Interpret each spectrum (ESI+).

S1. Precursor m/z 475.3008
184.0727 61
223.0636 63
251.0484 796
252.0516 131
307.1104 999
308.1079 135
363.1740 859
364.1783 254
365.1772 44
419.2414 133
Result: C28H44O4P+; most likely C28H43O4P as [M+H]+. No structure assigned. Likely class: Organic phosphoric acids and derivatives. Retention 497 s.
Fragment ions: 307.1104 C16H20O4P+; 363.1740 C20H28O4P+
Possible structures for C28H43O4P [M+H]+ (probability): bis(2,4-ditert-butylphenyl) hydrogen phosphate, CC(C)(C)c1ccc(OP(=O)(O)Oc2ccc(C(C)(C)C)cc2C(C)(C)C)c(C(C)(C)C)c1 (30%); bis(2,6-ditert-butylphenyl) hydrogen phosphate, CC(C)(C)c1cccc(C(C)(C)C)c1OP(=O)(O)Oc1c(C(C)(C)C)cccc1C(C)(C)C (7%); CC(C)(C)CC(C)(C)c1ccc(OP(=O)(O)Oc2ccc(C(C)(C)CC(C)(C)C)cc2)cc1 (4%); bis(3,5-ditert-butylphenyl) hydrogen phosphate, CC(C)(C)c1cc(OP(=O)(O)Oc2cc(C(C)(C)C)cc(C(C)(C)C)c2)cc(C(C)(C)C)c1 (3%); not listed (56%)

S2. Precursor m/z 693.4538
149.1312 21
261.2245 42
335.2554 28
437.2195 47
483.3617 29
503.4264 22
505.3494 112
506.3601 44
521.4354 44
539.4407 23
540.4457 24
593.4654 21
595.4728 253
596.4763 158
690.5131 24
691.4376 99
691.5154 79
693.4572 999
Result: Mass differences fit H3PO4 to 595.4728. Ranked ion formulas (unconfirmed): C39H66O8P+ 0.22. Retention 571 s.

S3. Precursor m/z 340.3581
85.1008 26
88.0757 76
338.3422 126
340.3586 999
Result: The ion is C22H46NO+. Retention 601 s.

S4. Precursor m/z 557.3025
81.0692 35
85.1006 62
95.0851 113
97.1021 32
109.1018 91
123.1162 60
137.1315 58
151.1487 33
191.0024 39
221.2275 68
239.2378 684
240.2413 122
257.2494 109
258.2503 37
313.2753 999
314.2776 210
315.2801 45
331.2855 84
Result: Tentatively the lipid SQMG 16:0 (C25H48O11S, [M+H]+). Retention 416 s.
Fragment ions: 85.1006 C6H13+; 95.0851 C7H11+; 109.1018 C8H13+; 123.1162 C9H15+; 137.1315 C10H17+; 221.2275 C16H29+; 239.2378 C16H31O+; 257.2494 C16H33O2+; 313.2753 C19H37O3+; 331.2855 C19H39O4+

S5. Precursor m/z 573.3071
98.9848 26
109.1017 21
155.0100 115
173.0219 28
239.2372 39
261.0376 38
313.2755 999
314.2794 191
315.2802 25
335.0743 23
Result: Likely the lipid LPI 16:0 (C25H49O12P, [M+H]+). Retention 406 s.
Fragment ions: 155.0100 C3H8O5P+; 313.2755 C19H37O3+

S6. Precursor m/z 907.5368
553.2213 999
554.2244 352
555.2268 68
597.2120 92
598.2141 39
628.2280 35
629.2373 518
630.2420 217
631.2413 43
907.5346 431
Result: Ion formula probably C55H72N4NaO6+. Retention 776 s.
Fragment ions: 597.2120 C34H30N4NaO5+; 907.5346 C55H72N4NaO6+ (precursor)
Possible structures for C55H72N4O6 [M+Na]+ (probability): Pheophytin-b, C=Cc1c(C)c2cc3nc(c4c5[nH]c(cc6nc(cc1[nH]2)C(C=O)=C6CC)c(C)c5C(=O)C4C(=O)OC)C(CCC(=O)OCC=C(C)CCCC(C)CCCC(C)CCCC(C)C)C3C (13%); not listed (87%)

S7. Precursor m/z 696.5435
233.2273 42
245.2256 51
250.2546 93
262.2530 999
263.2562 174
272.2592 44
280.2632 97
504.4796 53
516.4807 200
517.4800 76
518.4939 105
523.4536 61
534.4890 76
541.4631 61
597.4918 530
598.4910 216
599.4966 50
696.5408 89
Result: Tentatively the lipid HexCer 34:3;O2 (C40H73NO8, [M+H]+). Retention 598 s.
Fragment ions: 233.2273 C17H29+; 245.2256 C18H29+; 250.2546 C17H32N+; 262.2530 C18H32N+; 272.2592 C16H34NO2+; 280.2632 C18H34NO+; 504.4796 C33H62NO2+; 516.4807 C34H62NO2+; 518.4939 C34H64NO2+; 534.4890 C34H64NO3+; 597.4918 C39H65O4+; 696.5408 C40H74NO8+ (precursor)

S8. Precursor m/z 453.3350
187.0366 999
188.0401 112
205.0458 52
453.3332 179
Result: Ion formula probably C28H46NaO3+. Retention 642 s.
Possible structures for C28H46O3 [M+Na]+ (probability): Cc1c(O)cc2c(c1C=O)OC(C)(CCCC(C)CCCC(C)CCCC(C)C)CC2 (11%); Cc1cc(O)c(C=O)c2c1OC(C)(CCCC(C)CCCC(C)CCCC(C)C)CC2 (10%); CC(=O)c1c(O)ccc2c1OC(C)(CCCC(C)CCCC(C)CCCC(C)C)CC2 (6%); CC(=O)c1cc2c(cc1O)OC(C)(CCCC(C)CCCC(C)CCCC(C)C)CC2 (4%); not listed (69%)

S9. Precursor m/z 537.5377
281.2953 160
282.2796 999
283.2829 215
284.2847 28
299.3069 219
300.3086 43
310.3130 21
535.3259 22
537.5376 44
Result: Tentatively N-[2-(hexadecanoylamino)ethyl]hexadecanamide, CCCCCCCCCCCCCCCC(=O)NCCNC(=O)CCCCCCCCCCCCCCC or a related isomer (C34H68N2O2, [M+H]+). Likely class: Fatty Acyls. Retention 719 s.
Fragment ions: 281.2953 C18H37N2+; 282.2796 C18H36NO+; 299.3069 C18H39N2O+; 537.5376 C34H69N2O2+ (precursor)
Possible structures for C34H68N2O2 [M+H]+ (probability): N-[2-(hexadecanoylamino)ethyl]hexadecanamide, CCCCCCCCCCCCCCCC(=O)NCCNC(=O)CCCCCCCCCCCCCCC (68%); not listed (32%)

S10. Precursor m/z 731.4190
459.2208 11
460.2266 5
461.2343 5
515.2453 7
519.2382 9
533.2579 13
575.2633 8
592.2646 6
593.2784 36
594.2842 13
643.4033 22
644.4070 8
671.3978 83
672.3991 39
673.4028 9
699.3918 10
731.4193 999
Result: Mass differences fit CH4O to 699.3918, C2H4O2 to 671.3978. Ranked ion formulas (unconfirmed): C44H59O9+ 0.11. Retention 653 s.

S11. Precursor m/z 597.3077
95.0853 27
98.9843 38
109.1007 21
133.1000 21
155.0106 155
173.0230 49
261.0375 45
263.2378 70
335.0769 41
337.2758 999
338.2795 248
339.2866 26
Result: Tentatively the lipid LPI 18:2 (C27H49O12P, [M+H]+). This scan alone may not settle the call. Retention 394 s.
Fragment ions: 263.2378 C18H31O+; 335.0769 C9H20O11P+; 337.2758 C21H37O3+

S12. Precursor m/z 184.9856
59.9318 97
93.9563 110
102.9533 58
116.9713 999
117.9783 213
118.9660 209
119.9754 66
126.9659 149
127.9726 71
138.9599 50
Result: Reads as inorganic or metal-containing ion. Retention 675 s.

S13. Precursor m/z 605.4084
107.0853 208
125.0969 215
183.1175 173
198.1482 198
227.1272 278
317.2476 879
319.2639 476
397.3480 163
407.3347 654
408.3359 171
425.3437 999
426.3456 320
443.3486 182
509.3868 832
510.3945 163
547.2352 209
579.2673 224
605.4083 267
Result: Ion formula probably C35H57O8+. Retention 494 s.
Fragment ions: 107.0853 C8H11+; 125.0969 C8H13O+; 183.1175 C14H15+; 227.1272 C12H19O4+; 317.2476 C21H33O2+; 319.2639 C21H35O2+; 397.3480 C28H45O+; 425.3437 C29H45O2+; 443.3486 C29H47O3+; 509.3868 C30H53O6+; 605.4083 C35H57O8+ (precursor)

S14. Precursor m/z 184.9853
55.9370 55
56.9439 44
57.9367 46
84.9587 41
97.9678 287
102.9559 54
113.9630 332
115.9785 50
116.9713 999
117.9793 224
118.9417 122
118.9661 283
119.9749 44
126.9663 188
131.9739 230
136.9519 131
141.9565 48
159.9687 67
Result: Reads as inorganic or metal-containing ion. Retention 795 s.

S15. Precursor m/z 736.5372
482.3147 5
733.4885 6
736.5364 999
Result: The ion is C40H75NNaO9+. Another ion of the same compound would help confirm this. Retention 594 s.

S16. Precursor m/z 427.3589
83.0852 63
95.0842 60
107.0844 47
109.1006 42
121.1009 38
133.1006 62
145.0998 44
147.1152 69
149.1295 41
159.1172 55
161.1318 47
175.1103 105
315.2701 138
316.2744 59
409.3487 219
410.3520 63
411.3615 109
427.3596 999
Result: The ion is C29H47O2+. This scan alone may not settle the call. Retention 573 s.
Fragment ions: 83.0852 C6H11+; 95.0842 C7H11+; 107.0844 C8H11+; 109.1006 C8H13+; 121.1009 C9H13+; 133.1006 C10H13+; 145.0998 C11H13+; 147.1152 C11H15+; 159.1172 C12H15+; 161.1318 C12H17+; 175.1103 C12H15O+; 315.2701 C22H35O+; 409.3487 C29H45O+; 427.3596 C29H47O2+ (precursor)
Possible structures for C29H46O2 [M+H]+ (probability): 7-Oxostigmasterol, CCC(C=CC(C)C1CCC2C3C(=O)C=C4CC(O)CCC4(C)C3CCC12C)C(C)C (21%); not listed (79%)

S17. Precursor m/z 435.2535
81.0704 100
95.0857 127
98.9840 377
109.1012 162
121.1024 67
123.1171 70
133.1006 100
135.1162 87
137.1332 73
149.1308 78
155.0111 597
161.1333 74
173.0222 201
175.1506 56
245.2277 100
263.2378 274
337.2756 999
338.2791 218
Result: Likely the lipid LPA 18:2 (C21H39O7P, [M+H]+). This scan alone may not settle the call. Retention 429 s.
Fragment ions: 81.0704 C6H9+; 95.0857 C7H11+; 98.9840 H4O4P+; 109.1012 C8H13+; 121.1024 C9H13+; 123.1171 C9H15+; 133.1006 C10H13+; 135.1162 C10H15+; 137.1332 C10H17+; 149.1308 C11H17+; 161.1333 C12H17+; 245.2277 C18H29+; 263.2378 C18H31O+; 337.2756 C21H37O3+

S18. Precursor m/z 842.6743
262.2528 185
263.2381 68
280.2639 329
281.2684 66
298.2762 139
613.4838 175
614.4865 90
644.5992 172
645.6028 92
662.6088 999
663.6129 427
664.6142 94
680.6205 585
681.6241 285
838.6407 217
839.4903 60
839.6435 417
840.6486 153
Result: Tentatively the lipid HexCer 42:2;O4 (C48H91NO10, [M+H]+). Retention 680 s.
Fragment ions: 262.2528 C18H32N+; 263.2381 C18H31O+; 280.2639 C18H34NO+; 298.2762 C18H36NO2+; 644.5992 C42H78NO3+; 662.6088 C42H80NO4+; 680.6205 C42H82NO5+

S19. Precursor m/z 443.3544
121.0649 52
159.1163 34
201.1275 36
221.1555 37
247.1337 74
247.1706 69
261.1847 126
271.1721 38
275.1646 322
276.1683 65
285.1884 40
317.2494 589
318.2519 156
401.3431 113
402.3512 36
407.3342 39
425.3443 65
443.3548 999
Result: Mass differences fit H2O to 425.3443, C2H2O to 401.3431. Ranked ion formulas (unconfirmed): C29H47O3+ 0.82. Assuming C29H47O3+: assigned ions: 425.3443 C29H45O2+, 407.3342 C29H43O+, 401.3431 C27H45O2+, 317.2494 C21H33O2+, 275.1646 C17H23O3+, 261.1847 C17H25O2+, 247.1706 C16H23O2+, 247.1337 C15H19O3+, 221.1555 C14H21O2+, 201.1275 C14H17O+, 159.1163 C12H15+, 121.0649 C8H9O+. Retention 506 s.

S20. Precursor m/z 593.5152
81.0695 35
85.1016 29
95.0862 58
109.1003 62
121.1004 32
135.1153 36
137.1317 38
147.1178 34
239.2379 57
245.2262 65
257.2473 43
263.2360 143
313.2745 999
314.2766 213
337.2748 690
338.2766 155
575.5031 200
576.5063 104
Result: Ion formula probably C37H69O5+. Retention 635 s.
Fragment ions: 95.0862 C7H11+; 109.1003 C8H13+; 239.2379 C16H31O+; 245.2262 C18H29+; 257.2473 C16H33O2+; 263.2360 C18H31O+; 313.2745 C19H37O3+; 337.2748 C21H37O3+; 575.5031 C37H67O4+

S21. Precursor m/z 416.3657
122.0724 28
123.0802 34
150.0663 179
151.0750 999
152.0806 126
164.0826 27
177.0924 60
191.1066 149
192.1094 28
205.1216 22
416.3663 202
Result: Ranked ion formulas (unconfirmed): C26H46N3O+ 0.56. The first would be C26H45N3O as [M+H]+. Retention 651 s.

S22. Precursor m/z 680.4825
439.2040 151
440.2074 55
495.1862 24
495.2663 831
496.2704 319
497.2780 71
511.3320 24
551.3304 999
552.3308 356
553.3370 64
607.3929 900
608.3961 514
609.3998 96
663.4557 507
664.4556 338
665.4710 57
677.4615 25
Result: Ion formula probably C42H67NO4P+. Likely class: Organic phosphoric acids and derivatives. Retention 709 s.
Fragment ions: 439.2040 C26H32O4P+; 495.2663 C30H40O4P+; 497.2780 C30H42O4P+; 551.3304 C34H48O4P+; 607.3929 C38H56O4P+; 663.4557 C42H64O4P+; 664.4556 C41H63NO4P+

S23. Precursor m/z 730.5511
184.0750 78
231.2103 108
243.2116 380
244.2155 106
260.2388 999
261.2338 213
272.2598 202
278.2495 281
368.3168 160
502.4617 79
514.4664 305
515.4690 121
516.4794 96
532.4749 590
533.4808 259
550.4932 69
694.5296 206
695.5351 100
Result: Likely the lipid HexCer 34:2;O4 (C40H75NO10, [M+H]+). Retention 530 s.
Fragment ions: 184.0750 C12H10NO+; 231.2103 C17H27+; 243.2116 C18H27+; 260.2388 C18H30N+; 272.2598 C16H34NO2+; 278.2495 C18H32NO+; 368.3168 C22H42NO3+; 502.4617 C33H60NO2+; 516.4794 C34H62NO2+; 532.4749 C34H62NO3+; 550.4932 C38H64NO+; 694.5296 C40H72NO8+

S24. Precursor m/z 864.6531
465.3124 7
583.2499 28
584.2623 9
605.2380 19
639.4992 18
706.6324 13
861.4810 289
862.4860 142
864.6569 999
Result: The ion is C48H91NNaO10+. Another ion of the same compound would help confirm this. Retention 681 s.

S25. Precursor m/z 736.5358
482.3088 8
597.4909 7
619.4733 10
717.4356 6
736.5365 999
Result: Tentatively the lipid HexCer 34:2;O3 (C40H75NO9, [M+Na]+). Another ion of the same compound would help confirm this. Retention 597 s.

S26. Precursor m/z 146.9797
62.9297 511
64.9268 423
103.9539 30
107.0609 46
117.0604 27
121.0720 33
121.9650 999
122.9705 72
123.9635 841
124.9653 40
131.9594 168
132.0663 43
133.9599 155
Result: Reads as inorganic or metal-containing ion. Retention 788 s.

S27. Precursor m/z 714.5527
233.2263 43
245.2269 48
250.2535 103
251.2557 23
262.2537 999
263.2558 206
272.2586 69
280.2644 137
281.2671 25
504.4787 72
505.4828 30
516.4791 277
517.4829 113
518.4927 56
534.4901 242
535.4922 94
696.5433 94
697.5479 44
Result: Tentatively the lipid HexCer 34:2;O3 (C40H75NO9, [M+H]+). Retention 594 s.
Fragment ions: 233.2263 C17H29+; 245.2269 C18H29+; 250.2535 C17H32N+; 262.2537 C18H32N+; 272.2586 C16H34NO2+; 280.2644 C18H34NO+; 504.4787 C33H62NO2+; 516.4791 C34H62NO2+; 518.4927 C34H64NO2+; 534.4901 C34H64NO3+; 696.5433 C40H74NO8+

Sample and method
Source given for the study: food fermentation metagenome
Instrument: maXis
Preparation in this study: Standard ethanol extraction of foods; C18 reversed-phase UHPLC on Bruker maXis Impact QTOF, positive polarity data-dependent MS/MS.
Study design: Global FoodOmics study of food samples including chocolate, tea, egg, dairy and others from a plate of fermented or ethanol-extracted foods. Runs are different food items analysed by LC-MS/MS, plus solvent blanks and standards. The design is a survey of food types rather than a treatment comparison.
Method: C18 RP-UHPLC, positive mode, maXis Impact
Extract: ethanol
Title: GFOP - Food - Plate6 chocolate tea egg
Repository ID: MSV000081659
